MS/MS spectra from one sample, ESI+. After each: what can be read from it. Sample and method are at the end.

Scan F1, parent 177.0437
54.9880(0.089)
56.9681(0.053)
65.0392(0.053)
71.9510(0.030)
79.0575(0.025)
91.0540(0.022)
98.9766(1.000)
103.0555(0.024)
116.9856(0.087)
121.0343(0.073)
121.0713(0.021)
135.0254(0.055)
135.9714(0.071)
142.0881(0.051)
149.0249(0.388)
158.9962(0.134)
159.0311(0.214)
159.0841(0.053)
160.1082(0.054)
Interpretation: Reads as calcium adduct ion (CaC5H13O4+). Confidence 0.81. RT 11.7 min.

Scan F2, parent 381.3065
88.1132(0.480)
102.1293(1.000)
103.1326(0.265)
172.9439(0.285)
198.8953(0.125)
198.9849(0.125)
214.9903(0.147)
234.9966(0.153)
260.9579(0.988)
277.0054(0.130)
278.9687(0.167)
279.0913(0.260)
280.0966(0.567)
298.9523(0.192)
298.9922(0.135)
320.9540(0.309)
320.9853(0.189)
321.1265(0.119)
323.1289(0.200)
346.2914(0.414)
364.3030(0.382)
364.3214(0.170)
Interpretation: Low-mass fragments fit 102.1293 C6H16N+, 88.1132 C5H14N+. RT 14.9 min.

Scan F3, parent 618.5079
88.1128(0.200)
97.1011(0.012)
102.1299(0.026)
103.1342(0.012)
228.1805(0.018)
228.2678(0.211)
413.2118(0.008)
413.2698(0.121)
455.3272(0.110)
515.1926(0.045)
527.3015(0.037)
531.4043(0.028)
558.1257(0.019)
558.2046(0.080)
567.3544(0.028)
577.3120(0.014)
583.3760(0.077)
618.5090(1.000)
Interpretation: Tentative composition C38H68NO5+. RT 14.9 min.

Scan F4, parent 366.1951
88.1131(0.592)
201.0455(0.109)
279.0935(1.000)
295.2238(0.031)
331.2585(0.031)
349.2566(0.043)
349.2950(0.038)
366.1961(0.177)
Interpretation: Low-mass fragments fit 88.1131 C5H14N+. Ranked ion formulas (unconfirmed): C25H24N3+, score 0.48. RT 15.1 min.

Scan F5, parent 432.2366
88.1133(0.062)
89.0604(0.033)
107.0869(0.029)
119.0864(0.440) "C9H11+"
133.0854(0.104)
135.0806(0.190) "C9H11O+"
177.1148(0.023)
281.1379(0.088) "C15H21O5+ loss of C9H13NO"
312.0528(0.021)
397.3263(0.023)
415.2121(1.000) "C24H31O6+ loss of NH3"
415.2563(0.250)
415.3229(0.039)
432.2403(0.231) "C24H34NO6+ precursor"
Interpretation: Tentative composition C24H34NO6+. The call may need more than this one scan. Confidence 0.59. RT 15.4 min.

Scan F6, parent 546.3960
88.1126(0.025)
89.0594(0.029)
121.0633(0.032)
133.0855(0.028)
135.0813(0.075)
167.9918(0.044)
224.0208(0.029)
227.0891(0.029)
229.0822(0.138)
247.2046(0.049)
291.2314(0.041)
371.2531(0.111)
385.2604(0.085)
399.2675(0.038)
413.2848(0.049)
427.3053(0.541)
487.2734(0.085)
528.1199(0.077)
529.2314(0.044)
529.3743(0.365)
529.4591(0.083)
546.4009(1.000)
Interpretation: Losses from the precursor: NH3 to 529.3743. Low-mass fragments fit 89.0594 C4H9O2+. RT 16.2 min.

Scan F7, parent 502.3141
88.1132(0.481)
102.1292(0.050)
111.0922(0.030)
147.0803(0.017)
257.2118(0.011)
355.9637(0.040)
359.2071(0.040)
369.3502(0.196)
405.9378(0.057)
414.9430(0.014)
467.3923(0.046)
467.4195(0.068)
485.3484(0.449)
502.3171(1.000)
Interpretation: Low-mass fragments fit 111.0922 C6H11N2+, 102.1292 C6H16N+, 88.1132 C5H14N+. RT 16.8 min.

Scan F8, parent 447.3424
71.0879(0.049)
88.1126(0.038)
102.1283(0.111)
141.1664(0.096)
149.0238(1.000) "C8H5O3+"
165.0906(0.044) "C10H13O2+"
167.0334(0.127) "C8H7O4+"
254.9770(0.092)
289.1850(0.059)
299.0235(0.060)
307.1970(0.040)
333.2852(0.063)
333.3016(0.232) "C19H41O4+ loss of C9H6"
342.9886(0.064)
343.0160(0.043)
365.1381(0.044)
386.9651(0.091)
387.2173(0.318)
406.3120(0.140)
412.3008(0.047)
430.2877(0.072)
447.3472(0.952) "C28H47O4+ precursor"
Interpretation: Tentative composition C28H47O4+. This scan alone may not settle the call. Confidence 0.69. RT 17.0 min.

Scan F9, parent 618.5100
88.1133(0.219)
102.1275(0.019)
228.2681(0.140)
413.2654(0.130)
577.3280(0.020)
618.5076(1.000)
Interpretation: Low-mass fragments fit 102.1275 C6H16N+, 88.1133 C5H14N+. RT 17.3 min.

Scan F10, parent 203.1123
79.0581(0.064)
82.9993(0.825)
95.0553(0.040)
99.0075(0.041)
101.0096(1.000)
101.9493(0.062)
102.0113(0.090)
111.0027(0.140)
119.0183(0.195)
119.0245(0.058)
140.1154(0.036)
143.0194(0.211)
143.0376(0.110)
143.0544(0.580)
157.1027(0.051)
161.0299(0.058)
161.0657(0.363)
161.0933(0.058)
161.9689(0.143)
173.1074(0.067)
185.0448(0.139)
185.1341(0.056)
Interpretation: Losses from the precursor: C3H6 to 161.0657. RT 18.0 min.

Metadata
Organism: Rattus norvegicus
Treatment: ad libitum feeding
Method: reversed phase LC-QTOF
Material: plasma
Genotype: low capacity runner
Time: 52 weeks of diet
Feeding state: Fed
Project: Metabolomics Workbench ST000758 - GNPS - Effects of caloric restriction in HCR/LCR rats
